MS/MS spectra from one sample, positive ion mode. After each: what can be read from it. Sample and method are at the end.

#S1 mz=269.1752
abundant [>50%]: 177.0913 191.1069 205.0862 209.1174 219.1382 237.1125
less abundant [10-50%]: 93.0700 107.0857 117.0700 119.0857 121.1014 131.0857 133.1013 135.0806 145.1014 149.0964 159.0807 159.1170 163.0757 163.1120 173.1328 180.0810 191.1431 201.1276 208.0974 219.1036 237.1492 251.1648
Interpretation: Likely formula C15H24O4 ([M+H]+, ion C15H25O4+). RT 6.4 min.
Fragment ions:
- 93.0700 = C7H9+
- 107.0857 = C8H11+
- 117.0700 = C9H9+
- 119.0857 = C9H11+
- 121.1014 = C9H13+
- 131.0857 = C10H11+
- 135.0806 = C9H11O+
- 145.1014 = C11H13+
- 149.0964 = C10H13O+
- 159.1170 = C12H15+
- 163.1120 = C11H15O+
- 173.1328 = C13H17+ (C2H8O4 lost)
- 191.1069 = C12H15O2+ (C3H10O2 lost)
- 191.1431 = C13H19O+ (C2H6O3 lost)
- 201.1276 = C14H17O+ (CH8O3 lost)
- 209.1174 = C12H17O3+ (C3H8O lost)
- 219.1382 = C14H19O2+ (CH6O2 lost)
- 237.1492 = C14H21O3+ (CH4O lost)
- 251.1648 = C15H23O3+ (H2O lost)

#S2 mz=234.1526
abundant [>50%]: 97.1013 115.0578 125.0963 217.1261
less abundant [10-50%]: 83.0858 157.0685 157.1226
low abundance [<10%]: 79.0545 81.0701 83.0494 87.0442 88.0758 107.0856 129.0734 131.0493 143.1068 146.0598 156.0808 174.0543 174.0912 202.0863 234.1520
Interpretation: Ion formula probably C11H24NO2S+. This spectrum alone may not be enough to confirm it. RT 6.6 min.
Fragment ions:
- 81.0701 = C6H9+
- 83.0858 = C6H11+
- 97.1013 = C7H13+
- 107.0856 = C8H11+
- 115.0578 = C6H11S+
- 125.0963 = C8H13O+
- 129.0734 = C7H13S+
- 157.0685 = C8H13OS+ (C3H11NO lost)
- 157.1226 = C9H17O2+ (C2H7NS lost)
- 217.1261 = C11H21O2S+ (NH3 lost)
- 234.1520 = C11H24NO2S+ precursor

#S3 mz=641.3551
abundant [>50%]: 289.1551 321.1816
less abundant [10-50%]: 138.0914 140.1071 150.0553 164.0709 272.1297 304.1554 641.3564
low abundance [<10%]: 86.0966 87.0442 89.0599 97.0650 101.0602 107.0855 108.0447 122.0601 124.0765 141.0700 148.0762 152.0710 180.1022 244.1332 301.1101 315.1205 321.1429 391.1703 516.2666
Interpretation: Possibly a dimer of the ion at 321.1816. Small ions: 152.0710 C8H10NO2+, 141.0700 C11H9+, 140.1071 C8H14NO+, 138.0914 C8H12NO+, 122.0601 C7H8NO+, 108.0447 C6H6NO+, 101.0602 C5H9O2+, 97.0650 C6H9O+, 89.0599 C4H9O2+, 87.0442 C4H7O2+, 86.0966 C5H12N+. RT 6.8 min.

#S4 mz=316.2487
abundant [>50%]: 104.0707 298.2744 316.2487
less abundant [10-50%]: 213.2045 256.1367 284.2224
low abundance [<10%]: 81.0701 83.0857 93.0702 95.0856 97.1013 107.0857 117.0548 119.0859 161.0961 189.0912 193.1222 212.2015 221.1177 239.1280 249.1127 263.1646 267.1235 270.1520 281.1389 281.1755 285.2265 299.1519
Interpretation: Ion formula probably C17H34NO4+. RT 7.2 min.

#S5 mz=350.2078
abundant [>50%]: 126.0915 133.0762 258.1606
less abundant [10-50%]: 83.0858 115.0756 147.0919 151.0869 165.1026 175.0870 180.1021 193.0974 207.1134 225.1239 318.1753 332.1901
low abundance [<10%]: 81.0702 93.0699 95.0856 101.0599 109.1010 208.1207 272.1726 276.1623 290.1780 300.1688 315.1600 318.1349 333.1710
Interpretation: Likely formula C18H27N3O4 ([M+H]+, ion C18H28N3O4+). RT 7.3 min.
Fragment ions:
- 81.0702 = C6H9+
- 83.0858 = C6H11+
- 93.0699 = C7H9+
- 95.0856 = C7H11+
- 101.0599 = C5H9O2+
- 109.1010 = C8H13+
- 115.0756 = C6H11O2+
- 126.0915 = C7H12NO+
- 147.0919 = C9H11N2+
- 151.0869 = C8H11N2O+
- 165.1026 = C9H13N2O+
- 175.0870 = C10H11N2O+
- 180.1021 = C10H14NO2+
- 193.0974 = C10H13N2O2+
- 207.1134 = C11H15N2O2+
- 225.1239 = C11H17N2O3+
- 258.1606 = C15H20N3O+ (C3H8O3 lost)

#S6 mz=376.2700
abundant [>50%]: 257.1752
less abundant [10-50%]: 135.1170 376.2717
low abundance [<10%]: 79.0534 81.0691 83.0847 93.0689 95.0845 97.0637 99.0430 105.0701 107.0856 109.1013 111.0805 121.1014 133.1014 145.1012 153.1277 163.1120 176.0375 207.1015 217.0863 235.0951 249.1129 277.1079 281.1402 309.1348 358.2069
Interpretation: Ranked ion formulas (unconfirmed): C19H38NO6+, score 0.55. Assuming C19H38NO6+: peaks explained: 257.1752 C14H25O4+, 153.1277 C10H17O+, 135.1170 C10H15+. RT 7.4 min.

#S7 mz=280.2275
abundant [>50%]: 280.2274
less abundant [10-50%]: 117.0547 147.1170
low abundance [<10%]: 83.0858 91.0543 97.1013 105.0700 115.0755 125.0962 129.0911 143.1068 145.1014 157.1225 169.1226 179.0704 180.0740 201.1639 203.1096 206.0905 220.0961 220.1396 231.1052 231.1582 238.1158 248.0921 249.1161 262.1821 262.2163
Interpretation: Ion formula probably C17H30NO2+. RT 7.4 min.
Fragment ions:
- 83.0858 = C6H11+
- 91.0543 = C7H7+
- 97.1013 = C7H13+
- 105.0700 = C8H9+
- 115.0755 = C6H11O2+
- 125.0962 = C8H13O+
- 129.0911 = C7H13O2+
- 143.1068 = C8H15O2+
- 145.1014 = C11H13+
- 147.1170 = C11H15+
- 157.1225 = C9H17O2+
- 169.1226 = C10H17O2+
- 201.1639 = C15H21+ (C2H9NO2 lost)
- 262.2163 = C17H28NO+ (H2O lost)
- 280.2274 = C17H30NO2+ precursor

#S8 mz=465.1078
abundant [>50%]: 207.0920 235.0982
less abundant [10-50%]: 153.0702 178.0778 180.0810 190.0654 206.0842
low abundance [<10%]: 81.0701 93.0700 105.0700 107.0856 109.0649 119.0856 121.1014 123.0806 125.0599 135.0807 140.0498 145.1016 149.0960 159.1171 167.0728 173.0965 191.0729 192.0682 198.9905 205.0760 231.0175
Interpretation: Ranked ion formulas (unconfirmed): C19H21N4O8S+, score 0.53. If right, neutral C19H20N4O8S, [M+H]+. Assuming C19H21N4O8S+: main product ions: 235.0982 C14H11N4+, 231.0175 C5H11O8S+. RT 7.4 min.

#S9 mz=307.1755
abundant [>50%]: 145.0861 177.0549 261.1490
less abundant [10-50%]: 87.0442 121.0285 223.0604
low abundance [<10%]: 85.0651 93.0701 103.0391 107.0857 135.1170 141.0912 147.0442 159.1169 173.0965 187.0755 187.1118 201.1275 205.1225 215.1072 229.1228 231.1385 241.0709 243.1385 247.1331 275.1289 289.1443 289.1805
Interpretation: Ion formula probably C14H27O7+. Another ion of the same compound would help confirm this. Some main peaks are unassigned, so the spectrum may be mixed. RT 7.6 min.

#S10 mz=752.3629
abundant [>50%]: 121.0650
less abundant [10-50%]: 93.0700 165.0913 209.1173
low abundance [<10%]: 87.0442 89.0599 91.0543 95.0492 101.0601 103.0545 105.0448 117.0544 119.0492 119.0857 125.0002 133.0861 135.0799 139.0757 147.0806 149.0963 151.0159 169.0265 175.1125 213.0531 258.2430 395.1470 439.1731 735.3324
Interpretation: Small ions: 165.0913 C10H13O2+, 121.0650 C8H9O+, 95.0492 C6H7O+, 93.0700 C7H9+, 91.0543 C7H7+, 89.0599 C4H9O2+. Ranked ion formulas (unconfirmed): C34H59NO15P+, score 0.31. RT 8.0 min.

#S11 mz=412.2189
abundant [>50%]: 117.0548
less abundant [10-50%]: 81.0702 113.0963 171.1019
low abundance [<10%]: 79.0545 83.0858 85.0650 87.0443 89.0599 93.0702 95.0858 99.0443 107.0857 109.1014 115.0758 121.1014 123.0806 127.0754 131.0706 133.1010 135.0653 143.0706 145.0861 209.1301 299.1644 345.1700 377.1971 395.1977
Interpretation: Likely formula C17H30O10 ([M+NH4]+, ion C17H34NO10+). RT 8.2 min.
Fragment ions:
- 81.0702 = C6H9+
- 113.0963 = C7H13O+
- 117.0548 = C5H9O3+
- 145.0861 = C7H13O3+
- 171.1019 = C9H15O3+

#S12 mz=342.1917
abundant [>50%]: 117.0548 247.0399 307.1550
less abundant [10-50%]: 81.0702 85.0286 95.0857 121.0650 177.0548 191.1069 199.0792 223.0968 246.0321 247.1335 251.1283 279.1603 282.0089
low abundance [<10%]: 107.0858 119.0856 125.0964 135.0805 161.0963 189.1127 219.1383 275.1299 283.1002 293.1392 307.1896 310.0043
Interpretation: Ion formula probably C17H28NO6+. RT 8.2 min.
Fragment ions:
- 81.0702 = C6H9+
- 85.0286 = C4H5O2+
- 95.0857 = C7H11+
- 107.0858 = C8H11+
- 117.0548 = C5H9O3+
- 119.0856 = C9H11+
- 121.0650 = C8H9O+
- 125.0964 = C8H13O+
- 135.0805 = C9H11O+
- 161.0963 = C11H13O+
- 177.0548 = C10H9O3+
- 189.1127 = C9H17O4+
- 191.1069 = C12H15O2+
- 219.1383 = C14H19O2+
- 223.0968 = C12H15O4+
- 247.1335 = C15H19O3+ (C2H9NO3 lost)
- 251.1283 = C14H19O4+ (C3H9NO2 lost)
- 279.1603 = C16H23O4+ (CH5NO2 lost)
- 293.1392 = C16H21O5+ (CH7NO lost)
- 307.1550 = C17H23O5+ (H2O + NH3 lost)

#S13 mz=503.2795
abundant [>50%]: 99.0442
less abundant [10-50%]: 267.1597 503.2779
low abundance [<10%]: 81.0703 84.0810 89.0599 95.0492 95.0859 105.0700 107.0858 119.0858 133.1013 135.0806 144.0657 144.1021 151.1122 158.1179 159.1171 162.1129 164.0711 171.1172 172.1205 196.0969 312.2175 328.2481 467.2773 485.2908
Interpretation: Small ions: 144.1021 C7H14NO2+, 99.0442 C5H7O2+. Ranked ion formulas (unconfirmed): C24H43N2O7S+, score 0.12. RT 8.2 min.

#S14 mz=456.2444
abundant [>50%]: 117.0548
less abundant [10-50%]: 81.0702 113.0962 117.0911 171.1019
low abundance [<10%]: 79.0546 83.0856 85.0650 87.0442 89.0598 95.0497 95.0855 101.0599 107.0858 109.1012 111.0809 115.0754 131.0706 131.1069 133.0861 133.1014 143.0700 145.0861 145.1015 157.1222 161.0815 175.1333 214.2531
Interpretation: Likely formula C19H34O11 ([M+NH4]+, ion C19H38NO11+). RT 8.2 min.
Fragment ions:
- 79.0546 = C6H7+
- 81.0702 = C6H9+
- 89.0598 = C4H9O2+
- 113.0962 = C7H13O+
- 115.0754 = C6H11O2+
- 117.0548 = C5H9O3+
- 117.0911 = C6H13O2+
- 131.0706 = C6H11O3+
- 145.0861 = C7H13O3+
- 161.0815 = C7H13O4+
- 171.1019 = C9H15O3+
- 175.1333 = C9H19O3+
- 214.2531 = C14H32N+

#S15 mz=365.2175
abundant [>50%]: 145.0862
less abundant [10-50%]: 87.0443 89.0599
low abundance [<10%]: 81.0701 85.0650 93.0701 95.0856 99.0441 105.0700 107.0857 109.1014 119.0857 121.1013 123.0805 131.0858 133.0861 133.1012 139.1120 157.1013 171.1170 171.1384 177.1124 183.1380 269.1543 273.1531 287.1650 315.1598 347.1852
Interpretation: Ion formula probably C17H33O8+. Another ion of the same compound would help confirm this. RT 8.5 min.
Fragment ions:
- 81.0701 = C6H9+
- 85.0650 = C5H9O+
- 87.0443 = C4H7O2+
- 89.0599 = C4H9O2+
- 93.0701 = C7H9+
- 95.0856 = C7H11+
- 107.0857 = C8H11+
- 121.1013 = C9H13+
- 139.1120 = C9H15O+
- 145.0862 = C7H13O3+

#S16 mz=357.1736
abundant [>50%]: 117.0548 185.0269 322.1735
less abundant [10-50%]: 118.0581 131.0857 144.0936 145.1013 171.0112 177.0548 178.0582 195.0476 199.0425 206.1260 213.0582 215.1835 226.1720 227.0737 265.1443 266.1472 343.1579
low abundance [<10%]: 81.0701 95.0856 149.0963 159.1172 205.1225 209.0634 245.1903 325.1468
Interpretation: Likely formula C18H28O5S ([M+H]+, ion C18H29O5S+). RT 8.7 min.
Fragment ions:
- 81.0701 = C6H9+
- 95.0856 = C7H11+
- 117.0548 = C5H9O3+
- 131.0857 = C10H11+
- 144.0936 = C11H12+•
- 145.1013 = C11H13+
- 149.0963 = C10H13O+
- 159.1172 = C12H15+
- 171.0112 = C7H7O3S+
- 177.0548 = C10H9O3+
- 185.0269 = C8H9O3S+
- 195.0476 = C10H11O2S+
- 199.0425 = C9H11O3S+
- 205.1225 = C13H17O2+
- 209.0634 = C11H13O2S+
- 213.0582 = C10H13O3S+
- 226.1720 = C17H22+•
- 227.0737 = C11H15O3S+
- 245.1903 = C17H25O+
- 265.1443 = C15H21O4+ (C3H8OS lost)
- 325.1468 = C17H25O4S+ (CH4O lost)
- 343.1579 = C17H27O5S+ (CH2 lost)

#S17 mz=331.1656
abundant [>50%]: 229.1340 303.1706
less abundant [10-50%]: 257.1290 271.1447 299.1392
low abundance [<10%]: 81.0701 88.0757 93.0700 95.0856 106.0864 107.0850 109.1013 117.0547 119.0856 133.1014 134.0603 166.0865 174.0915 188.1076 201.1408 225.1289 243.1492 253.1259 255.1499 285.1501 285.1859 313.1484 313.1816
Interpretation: Likely formula C18H22N2O4 ([M+H]+, ion C18H23N2O4+). RT 8.7 min.
Chance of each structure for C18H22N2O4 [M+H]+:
- CCC1=C(C)C(=O)NC1=Cc1[nH]c(C=O)c(CCC(=O)OC)c1C: 30%
- CCC1=C(C)C(=Cc2[nH]c(C=O)c(CCC(=O)OC)c2C)NC1=O: 5%
- not listed: 65%
Fragment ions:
- 166.0865 = C9H12NO2+
- 229.1340 = C14H17N2O+
- 255.1499 = C16H19N2O+ (C2H4O3 lost)
- 257.1290 = C15H17N2O2+ (C3H6O2 lost)
- 271.1447 = C16H19N2O2+ (C2H4O2 lost)
- 299.1392 = C17H19N2O3+ (CH4O lost)
- 303.1706 = C17H23N2O3+ (CO lost)

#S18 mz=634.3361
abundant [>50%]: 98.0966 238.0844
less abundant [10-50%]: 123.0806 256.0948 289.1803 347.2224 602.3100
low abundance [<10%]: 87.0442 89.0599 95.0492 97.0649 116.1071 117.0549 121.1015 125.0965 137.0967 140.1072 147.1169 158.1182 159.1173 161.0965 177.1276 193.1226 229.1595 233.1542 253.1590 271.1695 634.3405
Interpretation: Precursor loses CH4O to 602.3100. Small ions: 140.1072 C8H14NO+, 123.0806 C8H11O+, 116.1071 C6H14NO+, 98.0966 C6H12N+. Ranked ion formulas (unconfirmed): C30H53NO11P+, score 0.28. RT 8.8 min.

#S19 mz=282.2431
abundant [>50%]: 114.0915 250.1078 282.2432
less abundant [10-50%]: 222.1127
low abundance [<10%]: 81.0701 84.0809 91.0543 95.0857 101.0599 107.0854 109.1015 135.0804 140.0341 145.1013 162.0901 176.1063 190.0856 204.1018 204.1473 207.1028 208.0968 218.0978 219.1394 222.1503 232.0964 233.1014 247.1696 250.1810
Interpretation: Ion formula probably C17H32NO2+. RT 8.9 min.

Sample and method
Source given for the study: environmental samples
Acquired on: Q Exactive
Preparation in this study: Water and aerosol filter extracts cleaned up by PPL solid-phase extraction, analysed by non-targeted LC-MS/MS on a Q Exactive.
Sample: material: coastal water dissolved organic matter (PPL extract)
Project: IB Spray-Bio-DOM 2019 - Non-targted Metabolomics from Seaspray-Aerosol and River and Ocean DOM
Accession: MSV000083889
